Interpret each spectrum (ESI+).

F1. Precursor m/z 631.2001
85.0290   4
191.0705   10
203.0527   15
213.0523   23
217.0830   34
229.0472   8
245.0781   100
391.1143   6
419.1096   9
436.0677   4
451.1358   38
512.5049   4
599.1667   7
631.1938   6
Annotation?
Likely formula C29H36O14 ([M+Na]+, ion C29H36NaO14+). tR 4.2 min.
Assigned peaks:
  191.0705 = C11H11O3+
  203.0527 = C6H12NaO6+
  213.0523 = C11H10NaO3+
  217.0830 = C11H14NaO3+
  229.0472 = C11H10NaO4+
  245.0781 = C12H14NaO4+
  419.1096 = C22H20NaO7+
  451.1358 = C23H24NaO8+
  631.1938 = C29H36NaO14+ precursor

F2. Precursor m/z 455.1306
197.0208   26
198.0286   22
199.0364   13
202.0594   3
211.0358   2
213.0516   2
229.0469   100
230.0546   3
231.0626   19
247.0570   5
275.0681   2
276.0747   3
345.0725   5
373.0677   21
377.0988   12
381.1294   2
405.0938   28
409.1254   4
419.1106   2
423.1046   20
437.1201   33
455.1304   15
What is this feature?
Tentative composition C22H24NaO9+. tR 4.2 min.
Assigned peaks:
  197.0208 = C10H6NaO3+
  198.0286 = C10H7NaO3+•
  199.0364 = C10H8NaO3+
  229.0469 = C11H10NaO4+
  231.0626 = C11H12NaO4+
  247.0570 = C11H12NaO5+
  377.0988 = C20H18NaO6+ (C2H6O3 lost)
  423.1046 = C21H20NaO8+ (CH4O lost)
  437.1201 = C22H22NaO8+ (H2O lost)
  455.1304 = C22H24NaO9+ precursor

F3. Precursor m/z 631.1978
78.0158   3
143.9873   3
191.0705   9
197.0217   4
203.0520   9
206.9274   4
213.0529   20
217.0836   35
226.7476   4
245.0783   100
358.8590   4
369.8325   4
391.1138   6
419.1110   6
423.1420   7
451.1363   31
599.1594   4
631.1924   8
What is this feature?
Likely formula C29H36O14 ([M+Na]+, ion C29H36NaO14+). tR 4.2 min.
Assigned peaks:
  191.0705 = C11H11O3+
  197.0217 = C10H6NaO3+
  203.0520 = C6H12NaO6+
  213.0529 = C11H10NaO3+
  217.0836 = C11H14NaO3+
  245.0783 = C12H14NaO4+
  419.1110 = C22H20NaO7+
  423.1420 = C22H24NaO7+
  451.1363 = C23H24NaO8+

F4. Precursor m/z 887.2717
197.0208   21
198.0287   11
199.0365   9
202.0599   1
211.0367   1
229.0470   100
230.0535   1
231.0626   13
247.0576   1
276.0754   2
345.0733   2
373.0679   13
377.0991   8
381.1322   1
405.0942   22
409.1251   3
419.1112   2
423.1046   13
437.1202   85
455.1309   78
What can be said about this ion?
Tentative composition C44H48NaO18+. tR 4.2 min.
Assigned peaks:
  197.0208 = C10H6NaO3+
  198.0287 = C10H7NaO3+•
  199.0365 = C10H8NaO3+
  229.0470 = C11H10NaO4+
  231.0626 = C11H12NaO4+
  373.0679 = C20H14NaO6+
  377.0991 = C20H18NaO6+
  405.0942 = C21H18NaO7+
  423.1046 = C21H20NaO8+
  437.1202 = C22H22NaO8+
  455.1309 = C22H24NaO9+

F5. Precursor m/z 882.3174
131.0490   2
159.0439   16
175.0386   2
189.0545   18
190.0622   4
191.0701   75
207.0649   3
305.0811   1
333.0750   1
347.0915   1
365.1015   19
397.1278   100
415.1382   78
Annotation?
Tentative composition C44H52NO18+. Another ion of the same compound would help confirm this. tR 4.2 min.
Assigned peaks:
  159.0439 = C10H7O2+
  189.0545 = C11H9O3+
  191.0701 = C11H11O3+
  365.1015 = C21H17O6+
  397.1278 = C22H21O7+
  415.1382 = C22H23O8+

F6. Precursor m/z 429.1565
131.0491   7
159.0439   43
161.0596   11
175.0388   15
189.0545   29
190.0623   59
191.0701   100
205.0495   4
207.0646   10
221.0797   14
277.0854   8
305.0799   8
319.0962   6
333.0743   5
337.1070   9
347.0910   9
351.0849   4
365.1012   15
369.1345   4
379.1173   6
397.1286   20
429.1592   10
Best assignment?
Reads as calcium adduct ion (CaC16H34O8Cl+). tR 4.2 min.

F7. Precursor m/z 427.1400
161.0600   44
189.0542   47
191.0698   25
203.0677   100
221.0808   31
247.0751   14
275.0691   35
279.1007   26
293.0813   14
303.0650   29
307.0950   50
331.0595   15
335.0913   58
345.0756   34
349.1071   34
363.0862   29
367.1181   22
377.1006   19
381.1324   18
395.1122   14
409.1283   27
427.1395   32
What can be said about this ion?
Reads as calcium adduct ion (CaC18H26N3O5Na+). tR 4.2 min.

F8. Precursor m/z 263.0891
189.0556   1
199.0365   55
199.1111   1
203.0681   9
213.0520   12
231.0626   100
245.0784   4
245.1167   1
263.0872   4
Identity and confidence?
Ranked ion formulas (unconfirmed): C12H16NaO5+ 0.28; C9H20KO6+ 0.28. Precursor loses CH4O to 231.0626. tR 4.2 min.

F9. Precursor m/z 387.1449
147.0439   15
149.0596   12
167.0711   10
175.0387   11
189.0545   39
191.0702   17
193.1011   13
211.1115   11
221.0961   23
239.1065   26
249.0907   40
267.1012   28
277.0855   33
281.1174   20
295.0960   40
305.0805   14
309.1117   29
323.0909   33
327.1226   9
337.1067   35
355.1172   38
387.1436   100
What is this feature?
Tentative composition C21H23O7+. tR 4.2 min.
Assigned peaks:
  147.0439 = C9H7O2+
  149.0596 = C9H9O2+
  167.0711 = C9H11O3+
  175.0387 = C10H7O3+
  189.0545 = C11H9O3+
  191.0702 = C11H11O3+
  193.1011 = C15H13+
  211.1115 = C15H15O+
  221.0961 = C16H13O+
  239.1065 = C16H15O2+
  249.0907 = C17H13O2+
  267.1012 = C17H15O3+
  277.0855 = C18H13O3+
  281.1174 = C18H17O3+
  295.0960 = C18H15O4+ (C3H8O3 lost)
  305.0805 = C19H13O4+ (C2H10O3 lost)
  309.1117 = C19H17O4+ (C2H6O3 lost)
  323.0909 = C19H15O5+ (C2H8O2 lost)
  327.1226 = C19H19O5+ (C2H4O2 lost)
  337.1067 = C20H17O5+ (CH6O2 lost)
  355.1172 = C20H19O6+ (CH4O lost)
  387.1436 = C21H23O7+ precursor
Ranked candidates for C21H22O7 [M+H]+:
  14% C=C1C(=O)C23CC1(OC)CCC2C12C=CC(=O)C(C)(C(=O)O1)C2C3C(=O)OC
  86% none of these

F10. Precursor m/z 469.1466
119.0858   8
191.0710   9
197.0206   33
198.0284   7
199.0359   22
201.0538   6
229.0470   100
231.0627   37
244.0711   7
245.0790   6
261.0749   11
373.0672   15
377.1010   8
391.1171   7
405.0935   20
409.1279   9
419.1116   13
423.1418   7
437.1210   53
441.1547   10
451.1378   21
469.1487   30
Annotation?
Tentative composition C23H26NaO9+. May be an in-source fragment. tR 4.2 min.
Assigned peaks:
  119.0858 = C9H11+
  191.0710 = C11H11O3+
  197.0206 = C10H6NaO3+
  199.0359 = C10H8NaO3+
  229.0470 = C11H10NaO4+
  231.0627 = C11H12NaO4+
  245.0790 = C12H14NaO4+
  377.1010 = C20H18NaO6+ (C3H8O3 lost)
  391.1171 = C23H19O6+ (H7NaO3 lost)
  409.1279 = C23H21O7+ (H5NaO2 lost)
  423.1418 = C22H24NaO7+ (CH2O2 lost)
  437.1210 = C22H22NaO8+ (CH4O lost)
  451.1378 = C23H24NaO8+ (H2O lost)
  469.1487 = C23H26NaO9+ precursor

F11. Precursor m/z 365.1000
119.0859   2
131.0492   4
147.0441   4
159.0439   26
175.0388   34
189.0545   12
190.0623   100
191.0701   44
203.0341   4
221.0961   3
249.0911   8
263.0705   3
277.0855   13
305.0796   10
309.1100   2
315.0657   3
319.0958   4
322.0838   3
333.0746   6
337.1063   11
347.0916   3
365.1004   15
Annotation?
Ranked ion formulas (unconfirmed): C13H21N2O8S+ 0.29. Precursor loses CO to 337.1063. tR 4.3 min.

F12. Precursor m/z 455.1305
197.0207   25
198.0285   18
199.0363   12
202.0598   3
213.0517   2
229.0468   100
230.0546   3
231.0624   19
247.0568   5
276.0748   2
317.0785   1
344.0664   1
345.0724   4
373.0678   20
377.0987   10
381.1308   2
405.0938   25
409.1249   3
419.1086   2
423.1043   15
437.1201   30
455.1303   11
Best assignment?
Tentative composition C22H24NaO9+. tR 4.3 min.
Assigned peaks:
  197.0207 = C10H6NaO3+
  198.0285 = C10H7NaO3+•
  199.0363 = C10H8NaO3+
  229.0468 = C11H10NaO4+
  231.0624 = C11H12NaO4+
  423.1043 = C21H20NaO8+ (CH4O lost)
  437.1201 = C22H22NaO8+ (H2O lost)
  455.1303 = C22H24NaO9+ precursor

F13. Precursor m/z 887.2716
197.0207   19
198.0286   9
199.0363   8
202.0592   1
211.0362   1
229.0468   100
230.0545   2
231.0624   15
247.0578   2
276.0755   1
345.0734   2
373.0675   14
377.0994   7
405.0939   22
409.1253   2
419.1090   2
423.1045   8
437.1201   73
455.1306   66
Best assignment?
Tentative composition C44H48NaO18+. tR 4.3 min.
Assigned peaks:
  197.0207 = C10H6NaO3+
  199.0363 = C10H8NaO3+
  229.0468 = C11H10NaO4+
  231.0624 = C11H12NaO4+
  373.0675 = C20H14NaO6+
  377.0994 = C20H18NaO6+
  405.0939 = C21H18NaO7+
  423.1045 = C21H20NaO8+
  437.1201 = C22H22NaO8+
  455.1306 = C22H24NaO9+

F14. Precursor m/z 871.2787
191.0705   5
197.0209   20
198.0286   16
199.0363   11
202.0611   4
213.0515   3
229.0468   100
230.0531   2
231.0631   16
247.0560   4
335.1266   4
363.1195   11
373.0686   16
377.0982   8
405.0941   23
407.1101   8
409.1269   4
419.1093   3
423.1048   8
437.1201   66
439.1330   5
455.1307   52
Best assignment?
Tentative composition C44H48NaO17+. Another ion of the same compound would help confirm this. tR 4.3 min.
Assigned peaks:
  191.0705 = C11H11O3+
  197.0209 = C10H6NaO3+
  198.0286 = C10H7NaO3+•
  199.0363 = C10H8NaO3+
  229.0468 = C11H10NaO4+
  231.0631 = C11H12NaO4+
  335.1266 = C19H20NaO4+
  373.0686 = C20H14NaO6+
  405.0941 = C21H18NaO7+
  407.1101 = C21H20NaO7+
  423.1048 = C21H20NaO8+
  437.1201 = C22H22NaO8+
  439.1330 = C31H19O3+
  455.1307 = C22H24NaO9+

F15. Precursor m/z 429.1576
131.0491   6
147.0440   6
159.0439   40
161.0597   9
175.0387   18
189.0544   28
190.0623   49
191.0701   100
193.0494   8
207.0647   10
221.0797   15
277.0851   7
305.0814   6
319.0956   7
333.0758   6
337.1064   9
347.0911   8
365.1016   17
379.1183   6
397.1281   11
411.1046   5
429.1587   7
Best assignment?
Reads as calcium adduct ion (CaC16H34O8Cl+). tR 4.3 min.

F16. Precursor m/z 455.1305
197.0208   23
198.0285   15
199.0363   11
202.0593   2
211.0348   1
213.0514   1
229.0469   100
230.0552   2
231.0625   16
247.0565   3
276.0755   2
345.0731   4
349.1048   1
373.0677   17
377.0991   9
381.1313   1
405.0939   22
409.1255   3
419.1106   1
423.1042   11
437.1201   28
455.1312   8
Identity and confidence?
Tentative composition C22H24NaO9+. tR 4.4 min.
Assigned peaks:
  197.0208 = C10H6NaO3+
  198.0285 = C10H7NaO3+•
  199.0363 = C10H8NaO3+
  229.0469 = C11H10NaO4+
  231.0625 = C11H12NaO4+
  377.0991 = C20H18NaO6+ (C2H6O3 lost)
  437.1201 = C22H22NaO8+ (H2O lost)
  455.1312 = C22H24NaO9+ precursor

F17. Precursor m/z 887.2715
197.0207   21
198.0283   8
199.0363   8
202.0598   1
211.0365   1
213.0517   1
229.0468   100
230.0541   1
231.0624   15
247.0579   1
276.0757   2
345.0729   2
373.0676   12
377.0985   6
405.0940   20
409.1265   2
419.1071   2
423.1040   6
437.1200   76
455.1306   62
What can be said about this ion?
Tentative composition C44H48NaO18+. tR 4.4 min.
Assigned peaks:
  197.0207 = C10H6NaO3+
  199.0363 = C10H8NaO3+
  229.0468 = C11H10NaO4+
  231.0624 = C11H12NaO4+
  373.0676 = C20H14NaO6+
  405.0940 = C21H18NaO7+
  437.1200 = C22H22NaO8+
  455.1306 = C22H24NaO9+

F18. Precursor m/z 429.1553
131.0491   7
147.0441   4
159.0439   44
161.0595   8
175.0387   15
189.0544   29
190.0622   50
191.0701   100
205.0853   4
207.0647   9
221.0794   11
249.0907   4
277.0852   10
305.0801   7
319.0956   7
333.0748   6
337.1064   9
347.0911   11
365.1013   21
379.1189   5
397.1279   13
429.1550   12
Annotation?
Reads as calcium adduct ion (CaC16H34O8Cl+). tR 4.4 min.

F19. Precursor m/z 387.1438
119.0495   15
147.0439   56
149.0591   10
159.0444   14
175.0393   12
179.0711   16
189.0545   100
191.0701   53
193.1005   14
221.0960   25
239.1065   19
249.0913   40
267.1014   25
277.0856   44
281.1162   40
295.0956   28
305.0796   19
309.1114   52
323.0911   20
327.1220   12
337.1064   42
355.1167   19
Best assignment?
Tentative composition C21H23O7+. tR 4.4 min.
Assigned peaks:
  119.0495 = C8H7O+
  147.0439 = C9H7O2+
  149.0591 = C9H9O2+
  159.0444 = C10H7O2+
  175.0393 = C10H7O3+
  179.0711 = C10H11O3+
  189.0545 = C11H9O3+
  191.0701 = C11H11O3+
  193.1005 = C15H13+
  221.0960 = C16H13O+
  239.1065 = C16H15O2+
  249.0913 = C17H13O2+
  267.1014 = C17H15O3+
  277.0856 = C18H13O3+
  323.0911 = C19H15O5+ (C2H8O2 lost)
  327.1220 = C19H19O5+ (C2H4O2 lost)
  337.1064 = C20H17O5+ (CH6O2 lost)
Ranked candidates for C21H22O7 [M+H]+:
  14% C=C1C(=O)C23CC1(OC)CCC2C12C=CC(=O)C(C)(C(=O)O1)C2C3C(=O)OC
  86% none of these

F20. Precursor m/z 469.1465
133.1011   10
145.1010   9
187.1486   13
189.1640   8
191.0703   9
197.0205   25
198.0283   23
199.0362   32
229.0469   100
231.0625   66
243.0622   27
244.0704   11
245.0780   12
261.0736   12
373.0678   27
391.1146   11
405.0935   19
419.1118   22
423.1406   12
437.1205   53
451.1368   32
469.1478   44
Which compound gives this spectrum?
Tentative composition C23H26NaO9+. Another ion of the same compound would help confirm this. tR 4.4 min.
Assigned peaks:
  133.1011 = C10H13+
  145.1010 = C11H13+
  187.1486 = C14H19+
  189.1640 = C14H21+
  191.0703 = C11H11O3+
  197.0205 = C10H6NaO3+
  198.0283 = C10H7NaO3+•
  199.0362 = C10H8NaO3+
  229.0469 = C11H10NaO4+
  231.0625 = C11H12NaO4+
  243.0622 = C12H12NaO4+
  244.0704 = C12H13NaO4+•
  245.0780 = C12H14NaO4+
  261.0736 = C12H14NaO5+
  391.1146 = C21H20NaO6+ (C2H6O3 lost)
  423.1406 = C22H24NaO7+ (CH2O2 lost)
  437.1205 = C22H22NaO8+ (CH4O lost)
  451.1368 = C23H24NaO8+ (H2O lost)
  469.1478 = C23H26NaO9+ precursor

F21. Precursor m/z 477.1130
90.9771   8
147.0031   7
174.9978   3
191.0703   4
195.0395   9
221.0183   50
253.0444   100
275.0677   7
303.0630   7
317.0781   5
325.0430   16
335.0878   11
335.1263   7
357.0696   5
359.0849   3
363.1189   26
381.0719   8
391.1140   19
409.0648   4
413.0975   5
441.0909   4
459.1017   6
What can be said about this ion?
Precursor loses C3H2O3 to 391.1140. tR 4.4 min.

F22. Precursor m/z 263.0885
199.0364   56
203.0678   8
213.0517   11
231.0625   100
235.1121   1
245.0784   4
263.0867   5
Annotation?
Tentative composition C12H16NaO5+. Another ion of the same compound would help confirm this. tR 4.4 min.
Assigned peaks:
  203.0678 = C10H12NaO3+ (C2H4O2 lost)
  231.0625 = C11H12NaO4+ (CH4O lost)
  263.0867 = C12H16NaO5+ precursor

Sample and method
Source: Stachytarpheta cayennensis
Acquired on: Q Exactive
Preparation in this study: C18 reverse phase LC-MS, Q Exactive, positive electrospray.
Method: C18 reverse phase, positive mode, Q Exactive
Latitude and longitude as deposited: 21.59 N, 157.96 W
Extract: methanol-water (4:1)
Material: plant
Dataset: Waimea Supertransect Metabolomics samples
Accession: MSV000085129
